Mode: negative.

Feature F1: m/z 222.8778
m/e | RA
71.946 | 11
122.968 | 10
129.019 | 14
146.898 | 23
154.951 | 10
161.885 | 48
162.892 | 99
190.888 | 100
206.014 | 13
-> Likely inorganic or metal-containing ion. (p = 0.80). Elutes at 363 s. Energy setting: 21.5.

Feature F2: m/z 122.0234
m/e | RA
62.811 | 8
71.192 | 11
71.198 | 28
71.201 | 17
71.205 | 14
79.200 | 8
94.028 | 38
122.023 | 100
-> Likely inorganic or metal-containing ion. A better scan would help confirm this. (p = 0.78). Elutes at 369 s. Energy setting: 21.5.

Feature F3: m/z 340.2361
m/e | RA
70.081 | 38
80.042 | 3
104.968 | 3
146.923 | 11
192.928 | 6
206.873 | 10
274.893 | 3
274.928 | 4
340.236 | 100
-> Best ion formula, uncertain: C23H31O2-. The selected precursor is its M+1 isotope peak. The spectrum may be mixed. Elutes at 364 s. Energy setting: 21.5.

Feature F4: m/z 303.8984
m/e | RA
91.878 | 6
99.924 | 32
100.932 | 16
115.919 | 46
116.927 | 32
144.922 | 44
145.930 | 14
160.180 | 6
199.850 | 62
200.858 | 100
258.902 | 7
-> Likely inorganic or metal-containing ion. (p = 0.80). Elutes at 370 s. Energy setting: 21.5.

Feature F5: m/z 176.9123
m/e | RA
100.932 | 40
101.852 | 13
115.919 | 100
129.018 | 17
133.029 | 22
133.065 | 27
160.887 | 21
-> Likely inorganic or metal-containing ion. (p = 0.80). Elutes at 369 s. Energy setting: 21.5.

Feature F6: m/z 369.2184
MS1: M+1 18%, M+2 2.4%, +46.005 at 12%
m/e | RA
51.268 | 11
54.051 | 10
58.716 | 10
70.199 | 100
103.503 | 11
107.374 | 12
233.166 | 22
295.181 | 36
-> Best ion formula, uncertain: C22H29N2O3-. A better scan would help confirm this. Some main peaks are unassigned, so the spectrum may be mixed. Elutes at 371 s. Energy setting: 21.5.

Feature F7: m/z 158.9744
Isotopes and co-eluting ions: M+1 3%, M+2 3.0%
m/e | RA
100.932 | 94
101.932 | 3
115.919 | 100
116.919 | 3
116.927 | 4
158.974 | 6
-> Likely inorganic or metal-containing ion. (p = 0.80). Elutes at 366 s. Energy setting: 21.5.

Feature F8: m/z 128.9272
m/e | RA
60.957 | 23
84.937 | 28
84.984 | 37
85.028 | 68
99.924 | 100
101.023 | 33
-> Likely inorganic or metal-containing ion. A better scan would help confirm this. (p = 0.78) The spectrum may be mixed. Elutes at 367 s. Energy setting: 21.5.

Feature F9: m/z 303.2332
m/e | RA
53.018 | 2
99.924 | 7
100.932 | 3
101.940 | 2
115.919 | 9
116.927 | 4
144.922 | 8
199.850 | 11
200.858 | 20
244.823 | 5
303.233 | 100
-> Best ion formula, uncertain: C20H31O2-. The spectrum may be mixed. Elutes at 369 s. Energy setting: 21.5.

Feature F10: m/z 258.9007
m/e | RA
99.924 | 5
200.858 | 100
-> Likely inorganic or metal-containing ion. A better scan would help confirm this. (p = 0.78). Elutes at 369 s. Energy setting: 21.5.

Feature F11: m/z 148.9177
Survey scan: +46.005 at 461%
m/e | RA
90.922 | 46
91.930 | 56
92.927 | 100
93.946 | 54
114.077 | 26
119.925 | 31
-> Likely inorganic or metal-containing ion. (p = 0.80). Elutes at 364 s. Energy setting: 21.5.

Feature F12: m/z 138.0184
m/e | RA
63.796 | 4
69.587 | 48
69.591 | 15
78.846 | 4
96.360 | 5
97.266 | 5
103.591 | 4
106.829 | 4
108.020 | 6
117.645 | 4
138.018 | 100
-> Likely inorganic or metal-containing ion. A better scan would help confirm this. (p = 0.78). Elutes at 364 s. Energy setting: 21.5.

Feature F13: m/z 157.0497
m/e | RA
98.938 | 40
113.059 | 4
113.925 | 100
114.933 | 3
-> Likely inorganic or metal-containing ion. (p = 0.80) The spectrum may be mixed. Elutes at 366 s. Energy setting: 21.5.

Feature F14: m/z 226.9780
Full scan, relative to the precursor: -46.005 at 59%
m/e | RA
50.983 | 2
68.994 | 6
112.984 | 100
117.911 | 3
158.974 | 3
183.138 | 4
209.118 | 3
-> Likely inorganic or metal-containing ion. A better scan would help confirm this. (p = 0.78). Elutes at 370 s. Energy setting: 21.5.

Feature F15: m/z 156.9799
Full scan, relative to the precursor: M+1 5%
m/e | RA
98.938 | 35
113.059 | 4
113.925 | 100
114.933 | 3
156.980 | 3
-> Likely inorganic or metal-containing ion. (p = 0.80). Elutes at 370 s. Energy setting: 21.5.

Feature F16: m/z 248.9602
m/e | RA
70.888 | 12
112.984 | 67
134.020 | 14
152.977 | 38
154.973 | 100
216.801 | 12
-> Likely inorganic or metal-containing ion. (p = 0.80). Elutes at 364 s. Energy setting: 21.5.

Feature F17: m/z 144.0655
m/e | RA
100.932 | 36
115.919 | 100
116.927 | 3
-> Likely inorganic or metal-containing ion. (p = 0.80). Elutes at 366 s. Energy setting: 21.5.

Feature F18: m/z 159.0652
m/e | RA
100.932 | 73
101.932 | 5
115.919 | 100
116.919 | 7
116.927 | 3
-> Likely inorganic or metal-containing ion. (p = 0.80) The spectrum may be mixed. Elutes at 367 s. Energy setting: 21.5.

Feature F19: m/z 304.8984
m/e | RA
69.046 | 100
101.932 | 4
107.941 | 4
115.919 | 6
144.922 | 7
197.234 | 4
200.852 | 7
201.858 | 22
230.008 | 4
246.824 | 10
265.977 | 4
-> Likely inorganic or metal-containing ion. (p = 0.65). Elutes at 365 s. Energy setting: 21.5.

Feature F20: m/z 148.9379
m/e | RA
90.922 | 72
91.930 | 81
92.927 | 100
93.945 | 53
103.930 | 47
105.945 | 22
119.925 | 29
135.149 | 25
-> Likely inorganic or metal-containing ion. (p = 0.80) The spectrum may be mixed. Elutes at 370 s. Energy setting: 21.5.

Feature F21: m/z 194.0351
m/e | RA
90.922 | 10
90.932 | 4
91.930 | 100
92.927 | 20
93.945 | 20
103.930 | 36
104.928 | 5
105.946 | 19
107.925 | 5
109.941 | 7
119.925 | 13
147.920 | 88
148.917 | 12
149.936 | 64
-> Likely inorganic or metal-containing ion. (p = 0.80) The spectrum may be mixed. Elutes at 367 s. Energy setting: 21.5.

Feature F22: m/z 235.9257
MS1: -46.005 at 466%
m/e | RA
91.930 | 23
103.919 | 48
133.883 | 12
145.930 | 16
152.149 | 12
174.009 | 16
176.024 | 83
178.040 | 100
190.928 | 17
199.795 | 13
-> Likely inorganic or metal-containing ion. A better scan would help confirm this. (p = 0.78). Elutes at 368 s. Energy setting: 21.5.

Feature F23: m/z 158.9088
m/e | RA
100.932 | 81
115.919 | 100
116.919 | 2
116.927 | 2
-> Likely inorganic or metal-containing ion. (p = 0.80) The spectrum may be mixed. Elutes at 363 s. Energy setting: 21.5.

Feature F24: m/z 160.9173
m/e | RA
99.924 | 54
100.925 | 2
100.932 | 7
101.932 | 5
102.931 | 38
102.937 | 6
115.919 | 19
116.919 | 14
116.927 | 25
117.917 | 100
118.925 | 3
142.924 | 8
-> Likely inorganic or metal-containing ion. (p = 0.80) The spectrum may be mixed. Elutes at 364 s. Energy setting: 21.5.

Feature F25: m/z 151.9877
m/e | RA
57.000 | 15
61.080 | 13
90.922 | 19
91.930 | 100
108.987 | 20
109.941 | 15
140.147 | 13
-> Likely inorganic or metal-containing ion. (p = 0.65). Elutes at 369 s. Energy setting: 21.5.

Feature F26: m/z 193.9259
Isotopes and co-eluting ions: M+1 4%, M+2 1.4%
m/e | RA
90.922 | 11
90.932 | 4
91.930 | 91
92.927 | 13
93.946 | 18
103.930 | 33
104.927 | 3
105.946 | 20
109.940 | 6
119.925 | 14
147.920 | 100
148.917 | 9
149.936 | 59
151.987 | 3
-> Likely inorganic or metal-containing ion. (p = 0.80). Elutes at 368 s. Energy setting: 21.5.

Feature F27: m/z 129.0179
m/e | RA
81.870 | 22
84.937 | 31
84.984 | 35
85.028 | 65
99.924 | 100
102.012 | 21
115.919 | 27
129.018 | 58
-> Likely inorganic or metal-containing ion. (p = 0.80) The spectrum may be mixed. Elutes at 371 s. Energy setting: 21.5.

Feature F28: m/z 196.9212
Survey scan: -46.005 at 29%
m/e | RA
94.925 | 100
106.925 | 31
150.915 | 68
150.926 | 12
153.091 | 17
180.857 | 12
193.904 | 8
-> Likely inorganic or metal-containing ion. A better scan would help confirm this. (p = 0.78). Elutes at 370 s. Energy setting: 21.5.

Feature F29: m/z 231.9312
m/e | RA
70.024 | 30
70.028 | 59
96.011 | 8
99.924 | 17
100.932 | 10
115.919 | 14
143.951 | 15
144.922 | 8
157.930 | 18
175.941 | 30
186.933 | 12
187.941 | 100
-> Likely inorganic or metal-containing ion. (p = 0.80). Elutes at 366 s. Energy setting: 21.5.

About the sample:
Species: Solanum lycopersicum
Instrument: Thermo Q Exactive Plus Orbitrap
Sample: treatment: hypoxia (48 h waterlogging); strain: Moneymaker; method: C30 reversed phase, negative mode; material: roots; extract: isopropanol/chloroform/methanol lipid extraction
Dataset: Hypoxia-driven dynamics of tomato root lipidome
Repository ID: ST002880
